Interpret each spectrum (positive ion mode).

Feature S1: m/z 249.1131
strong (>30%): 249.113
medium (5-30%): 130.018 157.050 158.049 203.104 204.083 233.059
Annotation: Ion formula probably C14H17O4+. This scan alone may not settle the call. RT = 2.6 min

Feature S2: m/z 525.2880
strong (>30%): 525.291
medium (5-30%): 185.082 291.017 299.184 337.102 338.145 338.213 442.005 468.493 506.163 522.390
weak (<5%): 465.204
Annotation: Composition C22H46NaO12+; not identified further. This ion alone may not settle the call. RT = 2.7 min

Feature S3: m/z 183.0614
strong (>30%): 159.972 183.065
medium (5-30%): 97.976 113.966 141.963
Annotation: Reads as inorganic or metal-containing ion. This scan alone may not settle the call. RT = 2.7 min

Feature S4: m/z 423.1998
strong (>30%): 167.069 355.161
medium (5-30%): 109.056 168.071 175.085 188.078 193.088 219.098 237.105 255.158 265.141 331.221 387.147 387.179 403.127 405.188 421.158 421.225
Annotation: C22H31O8+; most likely C22H30O8 as [M+H]+. No structure assigned. Some main peaks are unassigned, so the spectrum may be mixed. RT = 3.0 min

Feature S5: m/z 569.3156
strong (>30%): 249.111 569.316 [C24H50NaO13+ (precursor)]
medium (5-30%): 141.054 [C7H9O3+] 189.098 197.080 [C10H13O4+] 202.097 213.015 237.007 [C3H9O12+] 237.110 250.111 265.094 267.122 [C14H19O5+] 307.157 308.158 310.950 313.081 338.108 360.757
Annotation: [M+Na]+ of C24H50O13; best candidate, uncertain: dodecaethylene glycol, OCCOCCOCCOCCOCCOCCOCCOCCOCCOCCOCCOCCO. This ion alone may not settle the call. RT = 2.8 min

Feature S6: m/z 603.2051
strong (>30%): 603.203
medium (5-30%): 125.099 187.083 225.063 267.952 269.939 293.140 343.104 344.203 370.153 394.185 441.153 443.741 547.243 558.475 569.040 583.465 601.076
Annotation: Ion formula probably C28H36NaO13+. This scan alone may not settle the call. RT = 3.0 min

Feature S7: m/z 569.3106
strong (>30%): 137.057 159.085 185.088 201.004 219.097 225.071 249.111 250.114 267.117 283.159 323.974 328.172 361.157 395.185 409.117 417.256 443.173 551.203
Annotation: Ion formula probably C24H50NaO13+. This ion alone may not settle the call. RT = 2.9 min

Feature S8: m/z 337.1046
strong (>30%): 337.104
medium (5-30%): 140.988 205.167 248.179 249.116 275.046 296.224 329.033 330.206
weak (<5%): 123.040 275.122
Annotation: Composition C18H18NaO5+; not identified further. This ion alone may not settle the call. RT = 2.7 min

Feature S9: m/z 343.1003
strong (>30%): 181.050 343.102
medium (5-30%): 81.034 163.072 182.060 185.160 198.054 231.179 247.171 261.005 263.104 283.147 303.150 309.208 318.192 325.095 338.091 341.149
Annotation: Composition C15H19O9+; not identified further. This scan alone may not settle the call. RT = 2.8 min

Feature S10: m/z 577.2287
strong (>30%): 577.229 [C27H38NaO12+ (precursor)]
medium (5-30%): 169.024 181.043 257.129 285.132 297.171 [C16H25O5+] 309.116 315.188 321.207 [C19H29O4+] 324.169 325.216 329.196 [C17H29O6+] 339.219 340.144 347.155 [C12H27O11+] 354.215 436.244 505.214
Annotation: Ion formula probably C27H38NaO12+. This scan alone may not settle the call. RT = 3.0 min

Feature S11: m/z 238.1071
strong (>30%): 192.103 [C11H14NO2+]
medium (5-30%): 120.077 174.066 219.104 221.192 221.227
weak (<5%): 181.128
Annotation: C12H16NO4+; most likely C12H15NO4 as [M+H]+. No structure assigned. RT = 2.8 min.
Structure candidates for C12H15NO4 [M+H]+, most likely first: 1-carboxyethylphenylalanine, CC(NC(Cc1ccccc1)C(=O)O)C(=O)O: 0.20; not listed: 0.80

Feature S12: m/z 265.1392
strong (>30%): 249.110 [C12H18NaO4+] 265.141 [C13H22NaO4+ (precursor)]
medium (5-30%): 99.044 [C5H7O2+] 169.121 187.076 190.964 204.075 205.088
weak (<5%): 250.131
Annotation: Ion formula probably C13H22NaO4+. This ion alone may not settle the call. RT = 2.8 min

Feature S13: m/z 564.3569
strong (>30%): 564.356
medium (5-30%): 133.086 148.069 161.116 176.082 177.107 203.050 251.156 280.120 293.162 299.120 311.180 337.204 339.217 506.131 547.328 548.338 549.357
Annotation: Ion formula probably C24H54NO13+. This scan alone may not settle the call. RT = 2.9 min

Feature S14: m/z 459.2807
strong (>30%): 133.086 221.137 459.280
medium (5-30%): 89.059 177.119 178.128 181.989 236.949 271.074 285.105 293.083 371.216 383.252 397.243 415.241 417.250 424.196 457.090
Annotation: [M+H]+ of C20H42O11, probably decaethylene glycol, OCCOCCOCCOCCOCCOCCOCCOCCOCCOCCO. RT = 2.7 min

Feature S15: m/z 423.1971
strong (>30%): 167.071 [C9H11O3+]
medium (5-30%): 161.064 166.062 168.077 177.121 187.077 193.084 195.116 [C15H15+] 233.124 237.093 249.111 [C14H17O4+] 251.125 291.135 [C20H19O2+] 292.098 355.145 387.181 [C22H27O6+] 405.207 423.198 [C22H31O8+ (precursor)]
Annotation: Ion formula probably C22H31O8+. This scan alone may not settle the call. RT = 2.9 min.
Structure candidates for C22H30O8 [M+H]+, most likely first: 5,5'-Dimethoxysecoisolariciresinol, COc1cc(CC(CO)C(CO)Cc2cc(OC)c(O)c(OC)c2)cc(OC)c1O: 0.21; not listed: 0.79

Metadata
Source: Homo sapiens
Mass spectrometer: maXis
Preparation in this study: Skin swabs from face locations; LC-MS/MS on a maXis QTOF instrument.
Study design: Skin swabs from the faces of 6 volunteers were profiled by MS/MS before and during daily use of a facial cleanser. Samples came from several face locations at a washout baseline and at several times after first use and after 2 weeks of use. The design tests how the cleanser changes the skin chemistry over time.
Treatment: Colgate facial cleanser
Time: day 14, 0 hours after use
Material: facial skin swab
Dataset: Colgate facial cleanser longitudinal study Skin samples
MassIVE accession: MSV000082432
